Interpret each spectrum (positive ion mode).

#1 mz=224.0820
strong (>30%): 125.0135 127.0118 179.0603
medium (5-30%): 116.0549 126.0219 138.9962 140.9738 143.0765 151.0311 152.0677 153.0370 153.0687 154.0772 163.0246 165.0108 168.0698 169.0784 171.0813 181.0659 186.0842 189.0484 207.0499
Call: Neutral losses: CH3NO to 179.0603. Best ion formula, uncertain: C12H15ClNO+. Class: Benzene and substituted derivatives. (p = 0.84). RT = 357 s

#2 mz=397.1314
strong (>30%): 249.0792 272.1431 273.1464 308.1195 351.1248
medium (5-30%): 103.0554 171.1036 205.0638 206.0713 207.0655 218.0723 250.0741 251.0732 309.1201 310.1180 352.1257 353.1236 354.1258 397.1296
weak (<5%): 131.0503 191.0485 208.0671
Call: Neutral losses: CH2O2 to 351.1248, C6H10O4 to 251.0732. RT = 331 s

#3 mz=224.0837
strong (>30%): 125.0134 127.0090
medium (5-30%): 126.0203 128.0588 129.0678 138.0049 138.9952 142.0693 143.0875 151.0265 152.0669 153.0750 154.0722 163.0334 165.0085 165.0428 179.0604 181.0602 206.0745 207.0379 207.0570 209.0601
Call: Neutral losses: NH3 to 207.0570, CH3NO to 179.0604. RT = 339 s

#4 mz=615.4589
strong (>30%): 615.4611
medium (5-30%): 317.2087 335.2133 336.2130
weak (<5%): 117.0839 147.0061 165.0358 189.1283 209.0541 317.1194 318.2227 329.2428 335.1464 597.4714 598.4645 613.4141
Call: Best ion formula, uncertain: C36H64NaO6+. This scan alone may not settle the call. RT = 477 s

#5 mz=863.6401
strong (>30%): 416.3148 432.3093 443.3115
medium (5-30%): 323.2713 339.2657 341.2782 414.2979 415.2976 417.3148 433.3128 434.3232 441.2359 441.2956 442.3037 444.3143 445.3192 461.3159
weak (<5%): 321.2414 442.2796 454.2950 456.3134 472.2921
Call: The ion is C52H88NaO8+. This scan alone may not settle the call. (p = 0.91). RT = 349 s

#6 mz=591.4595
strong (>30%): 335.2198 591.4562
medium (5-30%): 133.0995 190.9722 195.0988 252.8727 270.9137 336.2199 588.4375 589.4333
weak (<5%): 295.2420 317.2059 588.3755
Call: Best ion formula, uncertain: C36H63O6+. This scan alone may not settle the call. (p = 0.79). RT = 492 s

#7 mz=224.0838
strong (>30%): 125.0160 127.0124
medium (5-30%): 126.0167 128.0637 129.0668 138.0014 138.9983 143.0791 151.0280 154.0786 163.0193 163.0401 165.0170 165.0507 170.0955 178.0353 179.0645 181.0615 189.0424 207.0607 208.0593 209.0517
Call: Tentatively Norketamine, NC1(c2ccccc2Cl)CCCCC1=O (C12H14ClNO, [M+H]+). Much of the strong signal is not assigned to this ion. RT = 371 s

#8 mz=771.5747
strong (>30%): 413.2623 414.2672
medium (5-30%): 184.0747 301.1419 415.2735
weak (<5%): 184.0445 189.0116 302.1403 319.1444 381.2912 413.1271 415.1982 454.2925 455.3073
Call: Best ion formula, uncertain: C40H83O13+. This scan alone may not settle the call. Much of the strong signal is not assigned to this ion. RT = 462 s

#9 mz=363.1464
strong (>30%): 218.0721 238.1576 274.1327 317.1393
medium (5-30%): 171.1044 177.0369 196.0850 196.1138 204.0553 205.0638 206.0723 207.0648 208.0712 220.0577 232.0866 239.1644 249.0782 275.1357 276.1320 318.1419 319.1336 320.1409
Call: Neutral losses: HNCO to 320.1409, CH2O2 to 317.1393. Tentative formulas, best first: C17H23N4O3S+ (100% of fragment height). RT = 326 s

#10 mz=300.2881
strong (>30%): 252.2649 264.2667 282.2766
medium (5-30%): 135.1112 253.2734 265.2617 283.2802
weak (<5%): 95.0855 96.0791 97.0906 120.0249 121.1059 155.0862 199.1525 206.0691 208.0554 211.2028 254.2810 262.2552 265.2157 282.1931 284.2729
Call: Neutral losses: H2O to 282.2766, 2 H2O to 264.2667. Likely formula C18H37NO2 ([M+H]+, ion C18H38NO2+). This scan alone may not settle the call. (p = 0.84). RT = 325 s

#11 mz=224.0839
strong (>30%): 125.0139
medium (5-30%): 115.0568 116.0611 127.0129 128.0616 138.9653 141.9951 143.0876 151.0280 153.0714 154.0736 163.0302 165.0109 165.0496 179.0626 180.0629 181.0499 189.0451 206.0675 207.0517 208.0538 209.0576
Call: Neutral losses: CH3NO to 179.0626, C3H9N to 165.0109. Tentative formulas, best first: C12H15ClNO+ (49% of fragment height). RT = 340 s

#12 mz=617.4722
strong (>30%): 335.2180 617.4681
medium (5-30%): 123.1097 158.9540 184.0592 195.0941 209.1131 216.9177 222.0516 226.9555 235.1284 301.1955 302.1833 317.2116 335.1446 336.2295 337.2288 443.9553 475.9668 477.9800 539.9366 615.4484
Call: Likely formula C36H66O6 ([M+Na]+, ion C36H66NaO6+). Class: Fatty Acyls. This scan alone may not settle the call. (p = 0.83). RT = 506 s

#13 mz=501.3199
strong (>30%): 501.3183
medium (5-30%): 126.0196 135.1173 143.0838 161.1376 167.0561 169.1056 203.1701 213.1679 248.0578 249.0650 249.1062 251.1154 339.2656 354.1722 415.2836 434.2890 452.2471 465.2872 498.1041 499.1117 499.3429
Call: Neutral losses: C6H10O5 to 339.2656. Small ions: 135.1173 C10H15+. RT = 361 s

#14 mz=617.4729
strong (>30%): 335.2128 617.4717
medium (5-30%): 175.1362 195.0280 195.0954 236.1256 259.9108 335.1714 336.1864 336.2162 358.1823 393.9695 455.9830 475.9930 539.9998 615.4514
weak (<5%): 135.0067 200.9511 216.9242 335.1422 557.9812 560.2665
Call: The ion is C36H66NaO6+. This scan alone may not settle the call. RT = 508 s

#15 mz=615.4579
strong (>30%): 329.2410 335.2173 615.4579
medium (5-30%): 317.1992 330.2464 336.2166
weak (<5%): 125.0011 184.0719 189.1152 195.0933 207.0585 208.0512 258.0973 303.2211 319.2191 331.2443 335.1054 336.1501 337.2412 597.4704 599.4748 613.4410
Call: Best ion formula, uncertain: C36H64NaO6+. (p = 0.53). RT = 481 s.
Structure candidates for C36H64O6 [M+Na]+, most likely first: 12-(12-hydroxy-2-oxooctadec-9-enoyl)oxyoctadec-9-enoic acid, CCCCCCC(O)CC=CCCCCCCC(=O)C(=O)OC(CC=CCCCCCCCC(=O)O)CCCCCC 0.07 | CCCCCCCCC=CCCCCCCC(OC(=O)CCCCCCCC=CCCCCCCCC(=O)O)C(=O)O 0.04 | CCCCCC=CCC=CCCCCCCCC(=O)OC(CCCCC)C(O)C=CC(O)CCCCCCCC(=O)O (in silico) 0.04 | something else 0.85

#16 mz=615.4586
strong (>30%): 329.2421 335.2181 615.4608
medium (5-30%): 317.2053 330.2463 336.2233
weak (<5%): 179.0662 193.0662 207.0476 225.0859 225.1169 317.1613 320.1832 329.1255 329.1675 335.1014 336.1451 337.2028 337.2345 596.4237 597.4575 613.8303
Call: Best ion formula, uncertain: C36H64NaO6+. (p = 0.53). RT = 479 s.
Structure candidates for C36H64O6 [M+Na]+, most likely first: 12-(12-hydroxy-2-oxooctadec-9-enoyl)oxyoctadec-9-enoic acid, CCCCCCC(O)CC=CCCCCCCC(=O)C(=O)OC(CC=CCCCCCCCC(=O)O)CCCCCC 0.07 | CCCCCCCCC=CCCCCCCC(OC(=O)CCCCCCCC=CCCCCCCCC(=O)O)C(=O)O 0.04 | CCCCCC=CCC=CCCCCCCCC(=O)OC(CCCCC)C(O)C=CC(O)CCCCCCCC(=O)O (in silico) 0.04 | something else 0.85

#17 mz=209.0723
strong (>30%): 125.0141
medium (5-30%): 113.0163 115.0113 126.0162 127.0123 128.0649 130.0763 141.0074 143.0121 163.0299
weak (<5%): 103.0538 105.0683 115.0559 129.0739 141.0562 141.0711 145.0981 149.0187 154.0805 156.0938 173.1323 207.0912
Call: Best ion formula, uncertain: C12H14ClO+. This spectrum alone may not be enough to confirm it. (p = 0.74). RT = 315 s.
Structure candidates for C12H13ClO [M+H]+, most likely first: (2-chlorophenyl)-cyclopentylmethanone, O=C(c1ccccc1Cl)C1CCCC1 0.11 | (4-chlorophenyl)-cyclopentylmethanone, O=C(c1ccc(Cl)cc1)C1CCCC1 0.04 | something else 0.85

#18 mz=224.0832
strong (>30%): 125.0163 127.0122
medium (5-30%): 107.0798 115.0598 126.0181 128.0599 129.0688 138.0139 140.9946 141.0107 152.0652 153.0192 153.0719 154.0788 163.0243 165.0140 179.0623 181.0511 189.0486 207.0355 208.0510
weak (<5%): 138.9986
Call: Neutral losses: CH3NO to 179.0623. The ion is C12H15ClNO+. Class: Benzene and substituted derivatives. This scan alone may not settle the call. (p = 0.96). RT = 373 s

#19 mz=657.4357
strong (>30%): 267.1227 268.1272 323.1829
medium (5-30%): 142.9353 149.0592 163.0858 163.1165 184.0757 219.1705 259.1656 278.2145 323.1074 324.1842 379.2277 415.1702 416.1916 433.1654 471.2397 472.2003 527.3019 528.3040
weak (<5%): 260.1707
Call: Tentatively CC(C)(C)c1cc(CCC(=O)OCC(CO)(CO)COC(=O)CCc2cc(C(C)(C)C)c(O)c(C(C)(C)C)c2)cc(C(C)(C)C)c1O (C39H60O8, [M+H]+). Class: Benzene and substituted derivatives. (p = 0.61). RT = 444 s.
Structure candidates for C39H60O8 [M+H]+, most likely first: CC(C)(C)c1cc(CCC(=O)OCC(CO)(CO)COC(=O)CCc2cc(C(C)(C)C)c(O)c(C(C)(C)C)c2)cc(C(C)(C)C)c1O 0.61 | CC(C)(C)c1cc(CCC(=O)OCC(C)(COC(=O)CCc2cc(C(C)(C)C)c(O)c(C(C)(C)C)c2)C(O)O)cc(C(C)(C)C)c1O 0.07 | something else 0.32

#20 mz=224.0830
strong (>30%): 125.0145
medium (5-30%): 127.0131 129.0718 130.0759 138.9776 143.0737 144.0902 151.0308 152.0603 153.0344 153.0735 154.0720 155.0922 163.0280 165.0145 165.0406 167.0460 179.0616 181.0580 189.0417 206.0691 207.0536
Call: Neutral losses: CH3NO to 179.0616. The ion is C12H15ClNO+. Class: Benzene and substituted derivatives. This scan alone may not settle the call. (p = 0.90). RT = 404 s

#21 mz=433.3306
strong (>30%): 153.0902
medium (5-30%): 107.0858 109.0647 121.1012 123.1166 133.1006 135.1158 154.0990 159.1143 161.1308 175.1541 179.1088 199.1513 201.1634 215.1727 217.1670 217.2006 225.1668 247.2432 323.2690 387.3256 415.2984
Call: Neutral losses: CH2O2 to 387.3256. Best ion formula, uncertain: C27H45O4+. (p = 0.89). RT = 398 s.
Structure candidates for C27H44O4 [M+H]+, most likely first: Calcitetrol, C=C1C(=CC=C2CCCC3(C)C2CCC3C(C)CCC(O)C(C)(C)O)CC(O)CC1O 0.27 | something else 0.73

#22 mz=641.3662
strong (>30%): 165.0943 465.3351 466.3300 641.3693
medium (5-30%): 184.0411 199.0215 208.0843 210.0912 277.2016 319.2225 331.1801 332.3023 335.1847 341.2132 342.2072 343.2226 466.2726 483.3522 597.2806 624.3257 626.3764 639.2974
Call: Neutral losses: C6H8O6 to 465.3351. Likely formula C35H54O9 ([M+Na]+, ion C35H54NaO9+). This scan alone may not settle the call. (p = 0.80). RT = 358 s.
Structure candidates for C35H54O9 [M+Na]+, most likely first: CC1(C)CCC2C(=O)CC3(C)C(=CCC4C5(C)CCC(OC6OC(C(=O)O)C(O)C(O)C6O)C(C)(CO)C5CCC43C)C2C1 0.17 | CC1(C)CCC2(O)C(=O)CC3(C)C(=CCC4C5(C)CCC(OC6OC(C(=O)O)C(O)C(O)C6O)C(C)(C)C5CCC43C)C2C1 0.11 | something else 0.72

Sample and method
Source given for the study: animalia
Mass spectrometer: maXis
Preparation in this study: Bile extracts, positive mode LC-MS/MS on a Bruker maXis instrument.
Method: positive mode LC-MS/MS, maXis
Material: bile
Project: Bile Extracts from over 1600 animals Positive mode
